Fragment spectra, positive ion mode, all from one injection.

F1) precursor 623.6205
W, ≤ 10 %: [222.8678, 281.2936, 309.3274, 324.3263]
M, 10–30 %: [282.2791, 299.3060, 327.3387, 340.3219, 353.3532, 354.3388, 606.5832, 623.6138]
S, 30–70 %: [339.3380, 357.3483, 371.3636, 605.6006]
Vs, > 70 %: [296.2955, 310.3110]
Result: Likely inorganic or metal-containing ion. A better scan would help confirm this. RT = 22.7 min

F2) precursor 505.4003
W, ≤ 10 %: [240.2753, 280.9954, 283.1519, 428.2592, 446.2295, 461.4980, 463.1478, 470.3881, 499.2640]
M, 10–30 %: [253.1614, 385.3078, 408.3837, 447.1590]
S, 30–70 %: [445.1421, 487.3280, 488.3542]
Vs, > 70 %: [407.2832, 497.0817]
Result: Best ion formula, uncertain: C30H53N2O4+. A better scan would help confirm this. Much of the strong signal is not assigned to this ion. RT = 22.9 min

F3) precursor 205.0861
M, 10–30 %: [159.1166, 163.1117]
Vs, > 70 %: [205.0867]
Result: Ion formula C12H13O3+; adduct and structure open. A better scan would help confirm this. RT = 22.9 min

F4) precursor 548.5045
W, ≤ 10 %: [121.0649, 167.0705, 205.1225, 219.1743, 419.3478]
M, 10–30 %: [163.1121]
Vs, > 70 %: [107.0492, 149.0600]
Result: [M+NH4]+ of C35H62O3; probably Irganox 1076, CCCCCCCCCCCCCCCCCCOC(=O)CCc1cc(C(C)(C)C)c(O)c(C(C)(C)C)c1 or a near isomer. RT = 23.2 min.
Peak formulas, by exact mass: 205.1225 C13H17O2+ | 167.0705 C9H11O3+ | 163.1121 C11H15O+ | 149.0600 C9H9O2+ | 107.0492 C7H7O+
Possible structures for C35H62O3 [M+NH4]+ (probability): Irganox 1076, CCCCCCCCCCCCCCCCCCOC(=O)CCc1cc(C(C)(C)C)c(O)c(C(C)(C)C)c1, p=82% | something else, p=18%

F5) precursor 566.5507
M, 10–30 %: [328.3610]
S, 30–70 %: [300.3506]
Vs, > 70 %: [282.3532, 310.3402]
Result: Best ion formula, uncertain: C36H72NO3+. A better scan would help confirm this. Much of the strong signal is not assigned to this ion. RT = 23.3 min

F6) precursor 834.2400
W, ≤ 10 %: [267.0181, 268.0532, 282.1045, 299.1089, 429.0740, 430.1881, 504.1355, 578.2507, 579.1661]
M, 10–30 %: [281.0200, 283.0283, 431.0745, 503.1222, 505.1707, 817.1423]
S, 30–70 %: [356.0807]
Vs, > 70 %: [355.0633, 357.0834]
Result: Likely siloxane background ion. A better scan would help confirm this. RT = 23.4 min

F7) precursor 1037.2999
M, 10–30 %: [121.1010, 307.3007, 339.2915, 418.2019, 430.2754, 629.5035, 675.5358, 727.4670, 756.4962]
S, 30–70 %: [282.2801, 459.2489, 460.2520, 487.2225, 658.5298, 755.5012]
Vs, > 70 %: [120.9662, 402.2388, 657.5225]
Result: Low-mass fragments fit 121.1010 C9H13+. RT = 23.7 min

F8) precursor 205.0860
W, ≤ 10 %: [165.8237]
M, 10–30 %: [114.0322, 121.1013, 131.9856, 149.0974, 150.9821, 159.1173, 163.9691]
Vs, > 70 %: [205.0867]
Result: Ion formula C12H13O3+; adduct and structure open. A better scan would help confirm this. RT = 23.7 min

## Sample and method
Organism: Homo sapiens
MS platform: LTQ Velos ETD
Clinical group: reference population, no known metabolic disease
Material: cerebrospinal fluid
Method: LC-MS/MS lipidomics, positive mode
Data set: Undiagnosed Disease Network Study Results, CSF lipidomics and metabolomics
